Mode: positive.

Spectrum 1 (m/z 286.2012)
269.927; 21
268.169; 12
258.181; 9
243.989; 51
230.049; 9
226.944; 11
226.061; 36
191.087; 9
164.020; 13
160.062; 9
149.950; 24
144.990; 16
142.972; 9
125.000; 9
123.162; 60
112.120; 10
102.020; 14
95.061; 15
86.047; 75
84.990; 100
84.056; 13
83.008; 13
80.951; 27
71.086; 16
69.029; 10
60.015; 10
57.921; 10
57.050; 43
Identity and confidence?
Best ion formula, uncertain: C15H28NO4+. Much of the strong signal is not assigned to this ion. Elutes at 8.6 min.

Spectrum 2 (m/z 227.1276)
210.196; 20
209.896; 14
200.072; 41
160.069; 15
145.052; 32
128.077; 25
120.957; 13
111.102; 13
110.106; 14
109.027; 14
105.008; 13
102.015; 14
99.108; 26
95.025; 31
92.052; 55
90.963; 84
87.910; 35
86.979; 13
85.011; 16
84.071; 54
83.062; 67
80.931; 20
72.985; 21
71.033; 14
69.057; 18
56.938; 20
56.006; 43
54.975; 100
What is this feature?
Best ion formula, uncertain: C12H19O4+. Much of the strong signal is not assigned to this ion. Elutes at 8.6 min.

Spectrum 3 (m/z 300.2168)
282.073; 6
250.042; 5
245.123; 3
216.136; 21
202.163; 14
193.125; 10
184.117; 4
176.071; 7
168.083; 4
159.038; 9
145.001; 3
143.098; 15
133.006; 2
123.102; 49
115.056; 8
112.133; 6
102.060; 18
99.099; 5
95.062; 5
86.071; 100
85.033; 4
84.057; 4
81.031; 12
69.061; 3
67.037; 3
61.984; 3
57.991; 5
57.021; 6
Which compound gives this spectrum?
Best ion formula, uncertain: C16H30NO4+. This scan alone may not settle the call. Much of the strong signal is not assigned to this ion. Elutes at 8.7 min.

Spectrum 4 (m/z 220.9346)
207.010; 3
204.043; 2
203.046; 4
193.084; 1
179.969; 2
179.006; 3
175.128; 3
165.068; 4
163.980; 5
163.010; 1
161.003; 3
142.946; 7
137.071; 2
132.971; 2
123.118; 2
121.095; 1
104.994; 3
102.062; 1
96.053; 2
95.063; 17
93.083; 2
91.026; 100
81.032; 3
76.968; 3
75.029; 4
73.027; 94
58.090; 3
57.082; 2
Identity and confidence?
Likely siloxane background ion. This scan alone may not settle the call. Confidence 0.93. Elutes at 8.7 min.

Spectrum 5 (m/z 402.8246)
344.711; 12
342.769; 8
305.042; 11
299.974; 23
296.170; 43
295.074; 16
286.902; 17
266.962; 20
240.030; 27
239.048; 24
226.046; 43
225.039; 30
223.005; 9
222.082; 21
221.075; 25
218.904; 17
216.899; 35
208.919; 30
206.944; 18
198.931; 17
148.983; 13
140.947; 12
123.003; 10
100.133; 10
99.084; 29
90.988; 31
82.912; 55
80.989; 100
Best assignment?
Likely inorganic or metal-containing ion. This scan alone may not settle the call. Confidence 0.78. Elutes at 8.7 min.

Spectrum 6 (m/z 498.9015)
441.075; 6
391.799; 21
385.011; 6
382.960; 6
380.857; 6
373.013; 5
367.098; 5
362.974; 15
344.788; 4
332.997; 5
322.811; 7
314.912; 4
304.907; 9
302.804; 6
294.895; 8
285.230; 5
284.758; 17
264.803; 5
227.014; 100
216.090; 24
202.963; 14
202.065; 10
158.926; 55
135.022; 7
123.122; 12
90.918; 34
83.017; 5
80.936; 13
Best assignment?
Likely salt cluster ion: C7H3O10F6Na6+. This scan alone may not settle the call. Confidence 0.94. Elutes at 8.7 min.

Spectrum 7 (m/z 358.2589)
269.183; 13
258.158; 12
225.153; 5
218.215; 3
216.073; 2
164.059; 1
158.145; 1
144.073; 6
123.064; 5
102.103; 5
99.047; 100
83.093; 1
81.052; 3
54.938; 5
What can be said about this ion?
Best ion formula, uncertain: C19H36NO5+. This scan alone may not settle the call. Much of the strong signal is not assigned to this ion. Elutes at 8.7 min.

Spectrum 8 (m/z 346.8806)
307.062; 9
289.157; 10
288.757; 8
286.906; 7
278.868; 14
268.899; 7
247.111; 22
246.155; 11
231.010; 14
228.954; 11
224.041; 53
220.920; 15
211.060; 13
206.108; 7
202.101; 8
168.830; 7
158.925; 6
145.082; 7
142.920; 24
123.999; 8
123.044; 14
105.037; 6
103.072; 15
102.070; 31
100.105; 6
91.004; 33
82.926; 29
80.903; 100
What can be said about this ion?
Likely inorganic or metal-containing ion. This scan alone may not settle the call. Confidence 0.78. Elutes at 8.7 min.

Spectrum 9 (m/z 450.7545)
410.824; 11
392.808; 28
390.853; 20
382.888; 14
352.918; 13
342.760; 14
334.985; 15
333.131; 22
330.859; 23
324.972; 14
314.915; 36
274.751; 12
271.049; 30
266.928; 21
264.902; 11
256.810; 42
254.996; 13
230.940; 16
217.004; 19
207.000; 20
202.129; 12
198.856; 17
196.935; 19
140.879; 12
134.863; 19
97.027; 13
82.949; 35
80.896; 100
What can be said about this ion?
Likely inorganic or metal-containing ion. Confidence 0.65. Elutes at 8.7 min.

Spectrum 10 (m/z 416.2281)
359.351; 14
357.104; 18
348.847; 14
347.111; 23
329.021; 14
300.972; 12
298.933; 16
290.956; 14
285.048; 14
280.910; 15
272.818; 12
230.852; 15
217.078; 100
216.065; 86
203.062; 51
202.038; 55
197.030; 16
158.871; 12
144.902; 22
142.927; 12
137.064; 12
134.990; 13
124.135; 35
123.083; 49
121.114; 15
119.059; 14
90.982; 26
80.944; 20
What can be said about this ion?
Composition C20H34NO8+; not identified further. This scan alone may not settle the call. Much of the strong signal is not assigned to this ion. Elutes at 8.7 min.

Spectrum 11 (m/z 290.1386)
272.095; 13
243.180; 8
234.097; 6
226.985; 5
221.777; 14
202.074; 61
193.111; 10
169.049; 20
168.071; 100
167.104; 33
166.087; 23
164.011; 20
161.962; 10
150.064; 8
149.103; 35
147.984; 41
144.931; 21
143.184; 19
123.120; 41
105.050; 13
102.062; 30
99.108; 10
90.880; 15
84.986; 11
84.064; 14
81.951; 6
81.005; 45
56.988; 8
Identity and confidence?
Best ion formula, uncertain: C16H20NO4+. Much of the strong signal is not assigned to this ion. Elutes at 8.7 min.

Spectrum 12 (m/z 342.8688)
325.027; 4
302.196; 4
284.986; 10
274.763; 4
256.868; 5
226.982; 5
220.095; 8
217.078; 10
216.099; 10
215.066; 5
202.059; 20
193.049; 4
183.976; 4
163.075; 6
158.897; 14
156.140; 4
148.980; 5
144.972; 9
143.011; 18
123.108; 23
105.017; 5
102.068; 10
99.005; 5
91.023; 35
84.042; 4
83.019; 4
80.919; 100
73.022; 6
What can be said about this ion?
Likely salt cluster ion: C3H3O6Cl2Na6+. This scan alone may not settle the call. Confidence 0.93. Elutes at 8.7 min.

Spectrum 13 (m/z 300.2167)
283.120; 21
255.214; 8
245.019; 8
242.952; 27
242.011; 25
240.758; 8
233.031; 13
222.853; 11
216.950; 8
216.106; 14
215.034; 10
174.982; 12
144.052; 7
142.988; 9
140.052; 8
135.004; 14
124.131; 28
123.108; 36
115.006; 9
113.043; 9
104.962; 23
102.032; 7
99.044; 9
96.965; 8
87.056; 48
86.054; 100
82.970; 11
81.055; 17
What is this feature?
Composition C16H30NO4+; not identified further. This scan alone may not settle the call. Much of the strong signal is not assigned to this ion. Elutes at 8.7 min.

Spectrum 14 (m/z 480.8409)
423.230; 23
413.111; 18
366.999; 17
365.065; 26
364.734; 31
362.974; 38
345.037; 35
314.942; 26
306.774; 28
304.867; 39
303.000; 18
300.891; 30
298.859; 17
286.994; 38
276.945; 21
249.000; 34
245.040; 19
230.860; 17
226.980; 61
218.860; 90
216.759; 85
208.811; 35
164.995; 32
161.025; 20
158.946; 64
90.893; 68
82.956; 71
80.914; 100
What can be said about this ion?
Likely inorganic or metal-containing ion. Confidence 0.65. Elutes at 8.7 min.

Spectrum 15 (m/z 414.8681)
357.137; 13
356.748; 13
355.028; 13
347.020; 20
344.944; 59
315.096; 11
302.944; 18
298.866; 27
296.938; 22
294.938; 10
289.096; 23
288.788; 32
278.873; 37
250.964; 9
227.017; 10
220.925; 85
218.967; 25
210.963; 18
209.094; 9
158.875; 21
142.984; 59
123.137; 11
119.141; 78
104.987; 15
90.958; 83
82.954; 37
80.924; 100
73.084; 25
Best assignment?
Likely inorganic or metal-containing ion. Confidence 0.65. Elutes at 8.7 min.

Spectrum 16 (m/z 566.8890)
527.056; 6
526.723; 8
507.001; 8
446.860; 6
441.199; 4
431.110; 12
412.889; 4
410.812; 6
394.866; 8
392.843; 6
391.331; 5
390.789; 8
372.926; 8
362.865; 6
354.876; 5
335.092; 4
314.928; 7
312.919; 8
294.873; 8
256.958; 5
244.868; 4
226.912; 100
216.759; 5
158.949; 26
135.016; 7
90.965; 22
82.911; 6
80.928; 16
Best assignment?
Likely inorganic or metal-containing ion. Confidence 0.65. Elutes at 8.7 min.

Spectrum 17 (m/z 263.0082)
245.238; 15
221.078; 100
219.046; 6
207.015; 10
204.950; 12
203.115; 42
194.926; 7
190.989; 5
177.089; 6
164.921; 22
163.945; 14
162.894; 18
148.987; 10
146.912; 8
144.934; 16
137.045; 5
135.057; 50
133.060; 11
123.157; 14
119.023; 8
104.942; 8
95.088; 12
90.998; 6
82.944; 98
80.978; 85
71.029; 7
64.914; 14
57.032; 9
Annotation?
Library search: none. No formula scored well. Precursor loses C6H12O6 to 82.944. Elutes at 8.7 min.

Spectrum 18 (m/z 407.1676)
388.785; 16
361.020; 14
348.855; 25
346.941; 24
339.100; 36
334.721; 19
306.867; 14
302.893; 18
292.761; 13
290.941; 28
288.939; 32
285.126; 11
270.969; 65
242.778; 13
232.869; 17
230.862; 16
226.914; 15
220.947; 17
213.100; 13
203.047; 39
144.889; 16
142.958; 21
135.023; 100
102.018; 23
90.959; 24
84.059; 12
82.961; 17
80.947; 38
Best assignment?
Best ion formula, uncertain: C19H28NaO8+. Elutes at 8.7 min.

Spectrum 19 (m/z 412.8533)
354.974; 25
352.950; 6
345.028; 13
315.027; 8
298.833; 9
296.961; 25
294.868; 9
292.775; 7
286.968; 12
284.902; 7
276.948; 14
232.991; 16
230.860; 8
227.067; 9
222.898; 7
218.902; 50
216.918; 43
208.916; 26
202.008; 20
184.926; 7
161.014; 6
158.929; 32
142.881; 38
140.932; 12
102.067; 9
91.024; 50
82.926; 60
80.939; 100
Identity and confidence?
Likely inorganic or metal-containing ion. Confidence 0.65. Elutes at 8.7 min.

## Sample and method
Source: Homo sapiens
Instrument: Orbitrap Eclipse
Preparation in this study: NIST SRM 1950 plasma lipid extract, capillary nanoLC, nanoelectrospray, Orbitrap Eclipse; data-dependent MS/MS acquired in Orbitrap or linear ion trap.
Method: MS/MS in quadrupole linear ion trap
Material: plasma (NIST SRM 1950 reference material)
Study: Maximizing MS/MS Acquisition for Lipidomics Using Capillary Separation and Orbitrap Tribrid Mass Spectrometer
Tags: lipidomics, nanoLC, tribrid instrument
Accession: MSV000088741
